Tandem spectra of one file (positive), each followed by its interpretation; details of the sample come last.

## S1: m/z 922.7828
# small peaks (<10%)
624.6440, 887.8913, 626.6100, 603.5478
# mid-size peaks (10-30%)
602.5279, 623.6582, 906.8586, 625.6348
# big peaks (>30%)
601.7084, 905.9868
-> Ion formula probably C59H104NO6+. RT 27.2 min.

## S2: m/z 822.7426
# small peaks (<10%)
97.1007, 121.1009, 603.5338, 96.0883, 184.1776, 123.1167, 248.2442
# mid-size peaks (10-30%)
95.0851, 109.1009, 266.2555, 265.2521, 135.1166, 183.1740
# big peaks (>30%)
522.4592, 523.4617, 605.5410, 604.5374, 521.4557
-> Ion formula probably C51H98NO6+. What was isolated is the M+2 isotope of that ion. RT 27.2 min.

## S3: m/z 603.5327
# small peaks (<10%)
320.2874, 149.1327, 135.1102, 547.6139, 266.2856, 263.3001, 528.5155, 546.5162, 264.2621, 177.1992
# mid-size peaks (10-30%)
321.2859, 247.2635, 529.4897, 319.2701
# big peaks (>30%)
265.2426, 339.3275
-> Ion formula probably C39H71O4+. RT 27.2 min.

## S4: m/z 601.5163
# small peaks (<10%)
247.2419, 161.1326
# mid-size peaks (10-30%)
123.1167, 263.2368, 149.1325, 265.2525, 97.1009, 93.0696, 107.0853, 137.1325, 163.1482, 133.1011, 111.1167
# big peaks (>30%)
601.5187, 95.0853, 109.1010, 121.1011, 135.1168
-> C39H69O4+; most likely C39H70O5 as [M+H-H2O]+. No structure assigned. Estimated probability 0.85. RT 27.3 min.
Peaks: 601.5187 = precursor | 265.2525 = C18H33O+ | 263.2368 = C18H31O+ | 247.2419 = C18H31+ | 163.1482 = C12H19+ | 161.1326 = C12H17+ | 149.1325 = C11H17+ | 137.1325 = C10H17+ | 135.1168 = C10H15+ | 133.1011 = C10H13+ | 123.1167 = C9H15+ | 121.1011 = C9H13+ | 111.1167 = C8H15+ | 109.1010 = C8H13+ | 107.0853 = C8H11+ | 97.1009 = C7H13+ | 95.0853 = C7H11+ | 93.0696 = C7H9+

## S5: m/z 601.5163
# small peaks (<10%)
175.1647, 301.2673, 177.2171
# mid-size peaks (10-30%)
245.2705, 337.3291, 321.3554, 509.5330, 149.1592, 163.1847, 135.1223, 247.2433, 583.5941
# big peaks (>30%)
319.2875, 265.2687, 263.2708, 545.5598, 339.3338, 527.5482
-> Ion formula probably C39H69O4+. A better scan would help confirm this. RT 27.3 min.

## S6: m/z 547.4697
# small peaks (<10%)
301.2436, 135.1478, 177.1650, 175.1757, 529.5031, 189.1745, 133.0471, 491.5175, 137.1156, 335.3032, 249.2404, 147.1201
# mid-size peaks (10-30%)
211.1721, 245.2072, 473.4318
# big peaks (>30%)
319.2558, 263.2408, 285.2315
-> The ion is C35H63O4+. A better scan would help confirm this. RT 27.3 min.

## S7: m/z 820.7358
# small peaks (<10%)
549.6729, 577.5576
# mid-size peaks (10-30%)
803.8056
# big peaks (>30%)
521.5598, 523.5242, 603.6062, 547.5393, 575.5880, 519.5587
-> The ion is C51H98NO6+. A better scan would help confirm this. RT 27.3 min.

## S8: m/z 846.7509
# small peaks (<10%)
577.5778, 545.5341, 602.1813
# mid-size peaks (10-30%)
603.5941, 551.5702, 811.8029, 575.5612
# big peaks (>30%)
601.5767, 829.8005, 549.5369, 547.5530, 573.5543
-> Ion formula probably C53H100NO6+. RT 27.4 min.

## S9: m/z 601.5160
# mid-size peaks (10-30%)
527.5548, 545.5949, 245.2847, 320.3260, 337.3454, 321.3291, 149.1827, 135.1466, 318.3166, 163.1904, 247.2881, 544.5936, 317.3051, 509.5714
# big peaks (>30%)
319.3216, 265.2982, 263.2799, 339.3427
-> Ion formula probably C39H69O4+. A better scan would help confirm this. RT 27.4 min.

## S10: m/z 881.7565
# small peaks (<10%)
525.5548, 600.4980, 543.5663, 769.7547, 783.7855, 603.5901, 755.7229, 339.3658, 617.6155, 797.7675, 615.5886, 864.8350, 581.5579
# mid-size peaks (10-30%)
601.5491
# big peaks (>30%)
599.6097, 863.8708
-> Ion formula probably C57H101O6+. RT 27.4 min.
Peaks: 769.7547 = C56H97+ | 599.6097 = C42H79O+

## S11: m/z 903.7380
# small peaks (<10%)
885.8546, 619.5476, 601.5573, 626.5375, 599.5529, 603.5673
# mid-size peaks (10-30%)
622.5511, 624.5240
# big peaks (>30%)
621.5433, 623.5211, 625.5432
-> C57H100NaO6+; most likely C57H100O6 as [M+Na]+. No structure assigned. A better scan would help confirm this. Estimated probability 0.92. RT 27.5 min.
Peaks: 603.5673 = C38H76NaO3+

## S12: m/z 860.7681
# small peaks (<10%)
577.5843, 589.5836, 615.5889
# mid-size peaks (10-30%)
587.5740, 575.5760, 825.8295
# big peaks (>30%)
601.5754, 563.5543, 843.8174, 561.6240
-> Ion formula probably C54H102NO6+. RT 27.5 min.

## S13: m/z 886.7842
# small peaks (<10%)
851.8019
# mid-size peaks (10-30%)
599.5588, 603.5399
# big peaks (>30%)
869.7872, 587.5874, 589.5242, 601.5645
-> Ion formula probably C56H104NO6+. RT 27.6 min.

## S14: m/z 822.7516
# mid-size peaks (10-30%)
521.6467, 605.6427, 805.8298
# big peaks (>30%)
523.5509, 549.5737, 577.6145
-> Ion formula probably C51H100NO6+. A better scan would help confirm this. RT 27.7 min.

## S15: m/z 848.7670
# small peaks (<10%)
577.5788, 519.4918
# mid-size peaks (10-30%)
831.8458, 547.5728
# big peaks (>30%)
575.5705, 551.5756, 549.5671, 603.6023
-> The ion is C53H102NO6+. A better scan would help confirm this. RT 27.8 min.

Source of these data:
Source: Homo sapiens
Instrument: LTQ Velos ETD
Run details: material: blood plasma; clinical group: reference population, no known metabolic disease; method: LC-MS/MS lipidomics positive mode
Study: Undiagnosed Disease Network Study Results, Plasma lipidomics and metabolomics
